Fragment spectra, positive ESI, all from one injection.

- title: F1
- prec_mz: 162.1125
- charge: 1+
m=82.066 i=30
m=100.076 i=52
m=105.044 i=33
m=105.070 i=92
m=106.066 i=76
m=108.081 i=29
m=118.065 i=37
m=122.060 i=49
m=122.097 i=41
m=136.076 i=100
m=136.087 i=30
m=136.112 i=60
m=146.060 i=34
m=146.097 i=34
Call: Best ion formula, uncertain: C7H16NO3+. Some main peaks are unassigned, so the spectrum may be mixed. Retention 168 s.

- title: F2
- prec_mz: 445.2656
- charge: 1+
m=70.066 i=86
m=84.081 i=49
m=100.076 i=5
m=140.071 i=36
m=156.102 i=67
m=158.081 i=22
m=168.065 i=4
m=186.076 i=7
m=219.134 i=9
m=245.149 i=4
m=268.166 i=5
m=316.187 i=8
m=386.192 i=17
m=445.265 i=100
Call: Best ion formula, uncertain: C20H37N4O7+. Retention 176 s.
Peaks:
- 70.066 C4H8N+
- 84.081 C5H10N+
- 100.076 C5H10NO+
- 140.071 C7H10NO2+
- 156.102 C8H14NO2+
- 158.081 C7H12NO3+
- 168.065 C8H10NO3+
- 186.076 C8H12NO4+
- 219.134 C9H19N2O4+
- 245.149 C11H21N2O4+
- 268.166 C13H22N3O3+
- 316.187 C14H26N3O5+
- 386.192 C17H28N3O7+
- 445.265 precursor

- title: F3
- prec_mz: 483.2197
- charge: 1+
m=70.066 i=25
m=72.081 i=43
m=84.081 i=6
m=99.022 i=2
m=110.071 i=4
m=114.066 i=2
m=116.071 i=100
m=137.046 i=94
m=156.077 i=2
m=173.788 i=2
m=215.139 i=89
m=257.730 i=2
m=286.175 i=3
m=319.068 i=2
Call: Fragments with one fitting formula: 137.046 C5H5N4O+, 116.071 C5H10NO2+, 84.081 C5H10N+, 72.081 C4H10N+, 70.066 C4H8N+. Possible markers: 70.066 (proline immonium). Formula candidates: C20H31N6O8+, score 0.10. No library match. Retention 182 s.

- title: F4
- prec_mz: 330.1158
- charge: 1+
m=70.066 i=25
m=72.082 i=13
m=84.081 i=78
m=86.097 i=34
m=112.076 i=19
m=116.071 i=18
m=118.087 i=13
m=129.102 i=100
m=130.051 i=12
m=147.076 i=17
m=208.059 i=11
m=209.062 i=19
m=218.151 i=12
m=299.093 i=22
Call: C12H21NNaO8+; most likely C12H21NO8 as [M+Na]+. No structure assigned. Class: Organooxygen compounds. A better scan would help confirm this. Retention 156 s.
Peaks:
- 70.066 C4H8N+
- 72.082 C4H10N+
- 84.081 C5H10N+
- 86.097 C5H12N+
- 112.076 C6H10NO+
- 116.071 C5H10NO2+
- 118.087 C5H12NO2+
- 130.051 C5H8NO3+
- 208.059 C8H11NNaO4+
Possible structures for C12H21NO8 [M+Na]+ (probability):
- COC1OC(CO)C(O)C(OC(C)C(=O)O)C1NC(C)=O: 0.44
- other: 0.56

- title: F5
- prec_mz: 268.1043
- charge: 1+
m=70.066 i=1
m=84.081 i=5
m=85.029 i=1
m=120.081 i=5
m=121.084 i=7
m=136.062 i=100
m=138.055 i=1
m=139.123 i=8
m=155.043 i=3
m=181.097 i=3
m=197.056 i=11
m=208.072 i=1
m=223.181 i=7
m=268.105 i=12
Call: Tentatively Adenosine, Nc1ncnc2c1ncn2C1OC(CO)C(O)C1O or a related isomer (C10H13N5O4, [M+H]+). Class: Purine nucleosides. Retention 171 s.
Peaks:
- 84.081 C5H10N+
- 120.081 C8H10N+
- 136.062 C5H6N5+
- 197.056 C8H9N2O4+
- 268.105 precursor
Possible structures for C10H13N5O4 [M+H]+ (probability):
- Adenosine, Nc1ncnc2c1ncn2C1OC(CO)C(O)C1O: 0.35
- other: 0.65

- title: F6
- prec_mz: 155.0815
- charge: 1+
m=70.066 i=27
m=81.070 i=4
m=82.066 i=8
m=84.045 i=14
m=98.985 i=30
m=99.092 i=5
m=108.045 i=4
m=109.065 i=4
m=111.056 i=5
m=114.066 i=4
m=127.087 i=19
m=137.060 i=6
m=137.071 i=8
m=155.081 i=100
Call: C7H11N2O2+; most likely C7H10N2O2 as [M+H]+. No structure assigned. Class: Carboxylic acids and derivatives. Retention 171 s.
Peaks:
- 70.066 C4H8N+
- 81.070 C6H9+
- 82.066 C5H8N+
- 84.045 C4H6NO+
- 99.092 C5H11N2+
- 108.045 C6H6NO+
- 111.056 C5H7N2O+
- 127.087 C6H11N2O+
- 137.071 C7H9N2O+
- 155.081 precursor
Possible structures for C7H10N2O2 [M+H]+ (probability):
- Cyclo-prolylglycine, O=C1NCC(=O)N2CCCC12: 0.46
- 3-prop-2-enylpiperazine-2,5-dione, C=CCC1NC(=O)CNC1=O: 0.10
- 3-propan-2-ylidenepiperazine-2,5-dione, CC(C)=C1NC(=O)CNC1=O: 0.06
- other: 0.38

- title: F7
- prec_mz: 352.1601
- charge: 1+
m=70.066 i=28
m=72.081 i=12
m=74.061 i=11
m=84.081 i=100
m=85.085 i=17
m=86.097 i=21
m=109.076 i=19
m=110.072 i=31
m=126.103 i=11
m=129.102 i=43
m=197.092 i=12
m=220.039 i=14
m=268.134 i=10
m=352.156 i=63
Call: Fragments with one fitting formula: 129.102 C6H13N2O+, 126.103 C6H12N3+, 110.072 C5H8N3+, 109.076 C6H9N2+, 86.097 C5H12N+, 84.081 C5H10N+, 74.061 C3H8NO+, 72.081 C4H10N+, 70.066 C4H8N+. Possible markers: 110.072 (histidine immonium), 86.097 (leucine or isoleucine immonium), 84.081 (lysine or pipecolate immonium). No confident formula. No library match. Retention 154 s.

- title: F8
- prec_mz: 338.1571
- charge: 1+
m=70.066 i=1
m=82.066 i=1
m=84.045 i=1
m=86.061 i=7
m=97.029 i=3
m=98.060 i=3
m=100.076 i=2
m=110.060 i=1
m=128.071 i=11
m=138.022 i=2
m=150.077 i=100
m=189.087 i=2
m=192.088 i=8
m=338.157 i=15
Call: C13H20N7O4+; most likely C13H19N7O4 as [M+H]+. No structure assigned. Class: Purine nucleosides. Retention 180 s.
Peaks:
- 86.061 C4H8NO+
- 128.071 C6H10NO2+
- 150.077 C6H8N5+
- 192.088 C8H10N5O+
- 338.157 precursor

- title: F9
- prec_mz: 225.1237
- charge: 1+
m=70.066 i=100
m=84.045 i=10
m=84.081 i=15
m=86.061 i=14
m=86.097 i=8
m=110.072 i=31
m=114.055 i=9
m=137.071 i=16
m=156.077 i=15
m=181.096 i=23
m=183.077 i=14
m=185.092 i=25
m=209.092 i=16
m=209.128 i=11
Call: Best ion formula, uncertain: C11H17N2O3+. Another ion of the same compound would help confirm this. Retention 172 s.
Peaks:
- 70.066 C4H8N+
- 84.045 C4H6NO+
- 84.081 C5H10N+
- 86.061 C4H8NO+
- 86.097 C5H12N+
- 114.055 C5H8NO2+
- 137.071 C7H9N2O+
- 183.077 C8H11N2O3+
- 185.092 C8H13N2O3+
- 209.092 C10H13N2O3+

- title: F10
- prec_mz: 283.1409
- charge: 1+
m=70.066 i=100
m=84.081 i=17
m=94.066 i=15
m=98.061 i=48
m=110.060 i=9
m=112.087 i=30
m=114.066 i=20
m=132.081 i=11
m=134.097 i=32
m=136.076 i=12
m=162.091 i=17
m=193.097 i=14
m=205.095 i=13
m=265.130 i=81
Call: Neutral losses: H2O to 265.130, C6H6 to 205.095. Formula candidates: C12H19N4O4+, score 0.51. Top candidate: [M+H]+ of C12H18N4O4. If C12H19N4O4+: assigned ions: 265.130 C12H17N4O3+, 193.097 C10H13N2O2+, 162.091 C10H12NO+, 136.076 C8H10NO+, 134.097 C9H12N+, 132.081 C9H10N+, 114.066 C4H8N3O+, 112.087 C5H10N3+, 110.060 C6H8NO+, 98.061 C5H8NO+, 94.066 C6H8N+, 84.081 C5H10N+, 70.066 C4H8N+. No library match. Retention 165 s.

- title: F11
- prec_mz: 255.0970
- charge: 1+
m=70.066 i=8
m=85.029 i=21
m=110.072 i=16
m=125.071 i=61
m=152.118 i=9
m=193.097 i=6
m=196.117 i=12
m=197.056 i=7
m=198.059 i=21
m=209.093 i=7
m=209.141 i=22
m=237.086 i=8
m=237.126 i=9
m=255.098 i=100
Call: Best ion formula, uncertain: C11H15N2O5+. Retention 148 s.
Peaks:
- 70.066 C4H8N+
- 85.029 C4H5O2+
- 125.071 C6H9N2O+
- 193.097 C10H13N2O2+
- 197.056 C8H9N2O4+
- 209.093 C10H13N2O3+
- 255.098 precursor

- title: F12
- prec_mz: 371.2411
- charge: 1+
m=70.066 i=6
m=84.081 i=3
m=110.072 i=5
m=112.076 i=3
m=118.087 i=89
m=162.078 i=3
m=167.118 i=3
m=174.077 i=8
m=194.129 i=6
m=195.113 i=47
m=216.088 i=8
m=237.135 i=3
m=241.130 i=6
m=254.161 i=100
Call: Fragments with one fitting formula: 118.087 C5H12NO2+, 110.072 C5H8N3+, 70.066 C4H8N+. No confident formula. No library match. Retention 166 s.

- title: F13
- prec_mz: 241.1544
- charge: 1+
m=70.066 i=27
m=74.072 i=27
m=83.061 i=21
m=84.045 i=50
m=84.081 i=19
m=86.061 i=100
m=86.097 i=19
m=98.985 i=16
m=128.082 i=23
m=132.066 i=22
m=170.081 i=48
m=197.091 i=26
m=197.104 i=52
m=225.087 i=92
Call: Best ion formula, uncertain: C12H21N2O3+. Retention 177 s.
Peaks:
- 70.066 C4H8N+
- 83.061 C4H7N2+
- 84.045 C4H6NO+
- 84.081 C5H10N+
- 86.061 C4H8NO+
- 86.097 C5H12N+
- 132.066 C5H10NO3+
- 170.081 C8H12NO3+
Possible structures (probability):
- Tetrabarbital, CCCC(CC)C1(CC)C(=O)NC(=O)NC1=O as [M+H]+: 0.25
- Gln-C7:0, CCCCCCC(=O)NC(CCC(N)=O)C(=O)O as [M+H-H2O]+: 0.03
- other: 0.72

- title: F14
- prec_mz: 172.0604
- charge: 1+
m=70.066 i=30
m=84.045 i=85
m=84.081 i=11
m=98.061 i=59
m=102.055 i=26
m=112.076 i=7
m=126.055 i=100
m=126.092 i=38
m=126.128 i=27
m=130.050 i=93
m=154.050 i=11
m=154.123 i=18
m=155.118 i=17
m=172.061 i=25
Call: C7H10NO4+; most likely C7H9NO4 as [M+H]+. No structure assigned. A better scan would help confirm this. Retention 153 s.
Peaks:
- 70.066 C4H8N+
- 84.045 C4H6NO+
- 84.081 C5H10N+
- 98.061 C5H8NO+
- 102.055 C4H8NO2+
- 126.055 C6H8NO2+
- 130.050 C5H8NO3+
- 154.050 C7H8NO3+
- 172.061 precursor

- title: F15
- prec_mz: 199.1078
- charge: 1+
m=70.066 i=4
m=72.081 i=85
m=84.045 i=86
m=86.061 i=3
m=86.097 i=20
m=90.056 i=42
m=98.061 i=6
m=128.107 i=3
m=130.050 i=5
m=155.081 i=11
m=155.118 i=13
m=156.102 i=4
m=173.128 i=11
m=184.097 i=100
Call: The ion is C9H15N2O3+. Retention 162 s.
Peaks:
- 70.066 C4H8N+
- 72.081 C4H10N+
- 84.045 C4H6NO+
- 86.097 C5H12N+
- 90.056 C3H8NO2+
- 98.061 C5H8NO+
- 130.050 C5H8NO3+
- 155.081 C7H11N2O2+
- 155.118 C8H15N2O+

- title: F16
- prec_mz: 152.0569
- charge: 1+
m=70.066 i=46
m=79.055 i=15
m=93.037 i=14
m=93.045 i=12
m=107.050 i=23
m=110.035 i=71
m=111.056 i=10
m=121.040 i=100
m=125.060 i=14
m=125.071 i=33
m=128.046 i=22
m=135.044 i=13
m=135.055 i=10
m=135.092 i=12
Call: Best ion formula, uncertain: C5H6N5O+. Some main peaks are unassigned, so the spectrum may be mixed. Retention 167 s.

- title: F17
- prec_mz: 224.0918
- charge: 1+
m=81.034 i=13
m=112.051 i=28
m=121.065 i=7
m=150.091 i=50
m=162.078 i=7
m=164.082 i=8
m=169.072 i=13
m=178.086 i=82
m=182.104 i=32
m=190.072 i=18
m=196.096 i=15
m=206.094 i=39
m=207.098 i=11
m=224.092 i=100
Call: Best ion formula, uncertain: C11H14NO4+. Retention 153 s.
Peaks:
- 81.034 C5H5O+
- 121.065 C8H9O+
- 150.091 C9H12NO+
- 178.086 C10H12NO2+
- 196.096 C10H14NO3+
- 224.092 precursor

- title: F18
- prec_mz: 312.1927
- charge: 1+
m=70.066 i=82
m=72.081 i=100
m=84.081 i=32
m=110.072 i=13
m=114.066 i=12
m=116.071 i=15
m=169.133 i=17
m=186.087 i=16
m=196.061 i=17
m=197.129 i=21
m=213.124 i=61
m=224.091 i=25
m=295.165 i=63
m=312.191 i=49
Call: Tentatively Val-pro-pro, CC(C)C(N)C(=O)N1CCCC1C(=O)N1CCCC1C(=O)O or a related isomer (C15H25N3O4, [M+H]+). Retention 160 s.
Peaks:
- 70.066 C4H8N+
- 72.081 C4H10N+
- 84.081 C5H10N+
- 110.072 C5H8N3+
- 114.066 C4H8N3O+
- 116.071 C5H10NO2+
- 169.133 C9H17N2O+
- 186.087 C7H12N3O3+
- 196.061 C9H10NO4+
- 197.129 C10H17N2O2+
- 213.124 C10H17N2O3+
- 295.165 C15H23N2O4+
- 312.191 precursor
Possible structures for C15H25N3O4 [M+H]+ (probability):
- Val-pro-pro, CC(C)C(N)C(=O)N1CCCC1C(=O)N1CCCC1C(=O)O: 0.60
- CCCC(N)C(=O)N1CCCC1C(=O)N1CCCC1C(=O)O (in silico): 0.03
- other: 0.37

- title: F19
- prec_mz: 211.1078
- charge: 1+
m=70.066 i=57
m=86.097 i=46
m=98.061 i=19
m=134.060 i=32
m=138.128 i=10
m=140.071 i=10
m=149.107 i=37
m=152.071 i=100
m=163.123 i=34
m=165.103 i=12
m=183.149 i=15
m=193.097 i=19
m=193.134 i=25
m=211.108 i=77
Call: Tentatively CC(=O)NCc1c(CO)cnc(C)c1O (C10H14N2O3, [M+H]+). Retention 162 s.
Peaks:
- 70.066 C4H8N+
- 86.097 C5H12N+
- 98.061 C5H8NO+
- 134.060 C8H8NO+
- 140.071 C7H10NO2+
- 149.107 C9H13N2+
- 152.071 C8H10NO2+
- 165.103 C9H13N2O+
- 193.097 C10H13N2O2+
- 211.108 precursor
Possible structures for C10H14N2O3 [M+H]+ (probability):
- CC(=O)NCc1c(CO)cnc(C)c1O: 0.54
- CC(=O)NCc1c(C)cc(C)n(O)c1=O: 0.04
- other: 0.42

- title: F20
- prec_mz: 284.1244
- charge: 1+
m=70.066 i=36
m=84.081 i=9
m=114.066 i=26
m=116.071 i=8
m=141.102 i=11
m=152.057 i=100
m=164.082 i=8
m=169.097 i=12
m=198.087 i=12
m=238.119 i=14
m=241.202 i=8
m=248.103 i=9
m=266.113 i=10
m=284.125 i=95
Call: Best ion formula, uncertain: C12H18N3O5+. A better scan would help confirm this. Retention 151 s.
Peaks:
- 70.066 C4H8N+
- 84.081 C5H10N+
- 114.066 C4H8N3O+
- 141.102 C7H13N2O+
- 164.082 C8H10N3O+
- 169.097 C8H13N2O2+
- 198.087 C8H12N3O3+
- 238.119 C11H16N3O3+
- 248.103 C12H14N3O3+
- 284.125 precursor

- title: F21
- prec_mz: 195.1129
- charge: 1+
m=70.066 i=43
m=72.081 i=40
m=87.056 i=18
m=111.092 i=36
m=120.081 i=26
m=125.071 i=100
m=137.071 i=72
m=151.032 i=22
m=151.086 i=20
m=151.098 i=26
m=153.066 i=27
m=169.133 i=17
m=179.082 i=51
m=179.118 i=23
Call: C10H15N2O2+; most likely C10H14N2O2 as [M+H]+. No structure assigned. Retention 178 s.
Peaks:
- 70.066 C4H8N+
- 72.081 C4H10N+
- 87.056 C3H7N2O+
- 111.092 C6H11N2+
- 120.081 C8H10N+
- 125.071 C6H9N2O+
- 137.071 C7H9N2O+
- 151.086 C8H11N2O+
- 153.066 C7H9N2O2+
- 179.082 C9H11N2O2+

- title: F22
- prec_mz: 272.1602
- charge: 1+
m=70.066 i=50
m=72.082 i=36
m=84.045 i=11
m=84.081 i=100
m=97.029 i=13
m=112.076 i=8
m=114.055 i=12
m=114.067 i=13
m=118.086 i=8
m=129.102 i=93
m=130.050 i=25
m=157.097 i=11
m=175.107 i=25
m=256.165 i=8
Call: Best ion formula, uncertain: C12H22N3O4+. Class: Carboxylic acids and derivatives. Retention 175 s.
Peaks:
- 70.066 C4H8N+
- 72.082 C4H10N+
- 84.045 C4H6NO+
- 84.081 C5H10N+
- 97.029 C5H5O2+
- 112.076 C6H10NO+
- 114.055 C5H8NO2+
- 114.067 C4H8N3O+
- 118.086 C5H12NO2+
- 129.102 C6H13N2O+
- 130.050 C5H8NO3+
- 157.097 C7H13N2O2+

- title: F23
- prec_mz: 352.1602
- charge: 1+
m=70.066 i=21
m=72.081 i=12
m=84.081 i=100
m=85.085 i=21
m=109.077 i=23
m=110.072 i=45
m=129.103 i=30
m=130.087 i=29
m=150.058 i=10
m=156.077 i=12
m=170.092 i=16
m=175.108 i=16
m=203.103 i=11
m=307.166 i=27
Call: Fragments with one fitting formula: 170.092 C7H12N3O2+, 156.077 C6H10N3O2+, 130.087 C6H12NO2+, 129.103 C6H13N2O+, 110.072 C5H8N3+, 109.077 C6H9N2+, 84.081 C5H10N+, 72.081 C4H10N+. Possible markers: 110.072 (histidine immonium), 84.081 (lysine or pipecolate immonium). No confident formula. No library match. Retention 179 s.

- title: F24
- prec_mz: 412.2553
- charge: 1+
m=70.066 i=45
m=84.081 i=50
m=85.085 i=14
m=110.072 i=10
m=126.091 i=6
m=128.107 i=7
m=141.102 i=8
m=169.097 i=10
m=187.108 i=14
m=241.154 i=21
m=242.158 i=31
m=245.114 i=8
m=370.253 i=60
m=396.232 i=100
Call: Fragments with one fitting formula: 169.097 C8H13N2O2+, 141.102 C7H13N2O+, 128.107 C7H14NO+, 126.091 C7H12NO+, 110.072 C5H8N3+, 84.081 C5H10N+, 70.066 C4H8N+. Possible markers: 84.081 (lysine or pipecolate immonium), 70.066 (proline immonium). No confident formula. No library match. Retention 158 s.

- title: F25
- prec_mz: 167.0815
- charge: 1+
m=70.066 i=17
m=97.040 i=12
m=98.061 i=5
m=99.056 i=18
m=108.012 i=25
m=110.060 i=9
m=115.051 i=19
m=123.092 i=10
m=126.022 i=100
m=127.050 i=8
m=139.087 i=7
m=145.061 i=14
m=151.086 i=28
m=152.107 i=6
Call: The ion is C8H11N2O2+. A better scan would help confirm this. Some main peaks are unassigned, so the spectrum may be mixed. Retention 163 s.

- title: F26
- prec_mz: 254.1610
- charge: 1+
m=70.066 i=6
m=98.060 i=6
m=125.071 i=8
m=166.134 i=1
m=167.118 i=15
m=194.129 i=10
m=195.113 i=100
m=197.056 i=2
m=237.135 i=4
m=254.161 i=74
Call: Tentatively Verpacamide A, NC(N)=NCCCC1NC(=O)C2CCCN2C1=O or a related isomer (C11H19N5O2, [M+H]+). Class: Carboxylic acids and derivatives. Retention 158 s.
Peaks:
- 70.066 C4H8N+
- 98.060 C5H8NO+
- 125.071 C6H9N2O+
- 167.118 C9H15N2O+
- 194.129 C10H16N3O+
- 195.113 C10H15N2O2+
- 237.135 C11H17N4O2+
- 254.161 precursor
Possible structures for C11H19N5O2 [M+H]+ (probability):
- Verpacamide A, NC(N)=NCCCC1NC(=O)C2CCCN2C1=O: 0.60
- other: 0.40

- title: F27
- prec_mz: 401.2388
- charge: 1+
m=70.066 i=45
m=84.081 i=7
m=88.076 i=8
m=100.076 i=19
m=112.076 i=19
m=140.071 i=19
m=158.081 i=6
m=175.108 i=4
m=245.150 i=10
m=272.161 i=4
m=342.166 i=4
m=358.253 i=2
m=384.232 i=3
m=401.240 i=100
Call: Best ion formula, uncertain: C18H33N4O6+. Retention 145 s.
Peaks:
- 70.066 C4H8N+
- 84.081 C5H10N+
- 88.076 C4H10NO+
- 100.076 C5H10NO+
- 112.076 C6H10NO+
- 140.071 C7H10NO2+
- 158.081 C7H12NO3+
- 175.108 C7H15N2O3+
- 245.150 C11H21N2O4+
- 272.161 C12H22N3O4+
- 342.166 C15H24N3O6+
- 401.240 precursor

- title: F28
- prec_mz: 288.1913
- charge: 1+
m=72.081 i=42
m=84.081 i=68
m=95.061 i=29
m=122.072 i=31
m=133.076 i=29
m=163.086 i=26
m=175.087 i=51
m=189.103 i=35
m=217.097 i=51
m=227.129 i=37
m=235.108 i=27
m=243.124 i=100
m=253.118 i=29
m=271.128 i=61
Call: C13H26N3O4+; most likely C13H25N3O4 as [M+H]+. No structure assigned. A better scan would help confirm this. Retention 148 s.
Peaks:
- 72.081 C4H10N+
- 84.081 C5H10N+
- 95.061 C5H7N2+
- 122.072 C6H8N3+
- 133.076 C8H9N2+
- 175.087 C10H11N2O+
- 189.103 C11H13N2O+
- 227.129 C12H19O4+

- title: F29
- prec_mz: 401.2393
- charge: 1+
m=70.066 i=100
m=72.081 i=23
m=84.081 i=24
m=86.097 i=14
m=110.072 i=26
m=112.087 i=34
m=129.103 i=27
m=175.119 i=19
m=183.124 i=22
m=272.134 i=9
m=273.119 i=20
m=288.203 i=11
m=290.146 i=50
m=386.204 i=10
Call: Best ion formula, uncertain: C18H33N4O6+. A better scan would help confirm this. Retention 166 s.
Peaks:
- 70.066 C4H8N+
- 72.081 C4H10N+
- 84.081 C5H10N+
- 86.097 C5H12N+
- 110.072 C5H8N3+
- 112.087 C5H10N3+
- 129.103 C6H13N2O+
- 175.119 C6H15N4O2+
- 183.124 C8H15N4O+
- 273.119 C10H17N4O5+

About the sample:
MS platform: Q Exactive
This injection: run type: medium control; extract: methanol; medium: SY
Dataset: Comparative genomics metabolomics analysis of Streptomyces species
